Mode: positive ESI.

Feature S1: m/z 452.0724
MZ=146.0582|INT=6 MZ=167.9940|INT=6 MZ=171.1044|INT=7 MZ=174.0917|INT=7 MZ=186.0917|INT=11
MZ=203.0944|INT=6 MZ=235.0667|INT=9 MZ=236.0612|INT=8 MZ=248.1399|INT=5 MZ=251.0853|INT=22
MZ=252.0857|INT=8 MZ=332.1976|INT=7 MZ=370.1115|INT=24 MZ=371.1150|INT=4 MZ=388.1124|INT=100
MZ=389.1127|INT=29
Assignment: Formula: undetermined. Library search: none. It comes off at 919 s.

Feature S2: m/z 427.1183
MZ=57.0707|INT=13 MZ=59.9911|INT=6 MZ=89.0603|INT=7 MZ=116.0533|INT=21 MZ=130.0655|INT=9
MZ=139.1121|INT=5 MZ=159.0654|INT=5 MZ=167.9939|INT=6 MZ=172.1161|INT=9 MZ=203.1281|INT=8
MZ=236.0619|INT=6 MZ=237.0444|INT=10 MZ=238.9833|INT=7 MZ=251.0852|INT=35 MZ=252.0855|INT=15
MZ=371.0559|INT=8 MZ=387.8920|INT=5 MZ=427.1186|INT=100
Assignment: Losses from the precursor: C4H8 to 371.0559. By mass alone: 130.0655 C9H8N+, 89.0603 C4H9O2+, 57.0707 C4H9+. Commonly read as 130.0655 (indole methylene), 89.0603 (polyethylene glycol unit), though other structures fit. Candidate ion formulas, none certain: C18H23N2O8S+, score 0.20. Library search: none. It comes off at 919 s.

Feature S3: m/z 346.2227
MZ=95.0863|INT=43 [C7H11+] MZ=97.0655|INT=100 [C6H9O+] MZ=99.0447|INT=48 [C5H7O2+] MZ=99.0813|INT=15 [C6H11O+] MZ=101.0604|INT=32 [C5H9O2+]
MZ=107.0861|INT=15 [C8H11+] MZ=109.1018|INT=21 [C8H13+] MZ=111.0808|INT=30 [C7H11O+] MZ=113.0602|INT=19 [C6H9O2+] MZ=115.0759|INT=33 [C6H11O2+]
MZ=121.1017|INT=23 [C9H13+] MZ=123.0808|INT=48 [C8H11O+] MZ=137.0967|INT=17 [C9H13O+] MZ=167.9940|INT=32 MZ=171.1044|INT=15
MZ=186.0918|INT=30 [C12H12NO+] MZ=218.0643|INT=18 MZ=315.1135|INT=25
Assignment: Best ion formula, uncertain: C17H32NO6+. Confidence 0.78. It comes off at 918 s.

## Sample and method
Source given for the study: environmental samples
Run details: material: fracking fluid; method: amino acid targeted analysis
Data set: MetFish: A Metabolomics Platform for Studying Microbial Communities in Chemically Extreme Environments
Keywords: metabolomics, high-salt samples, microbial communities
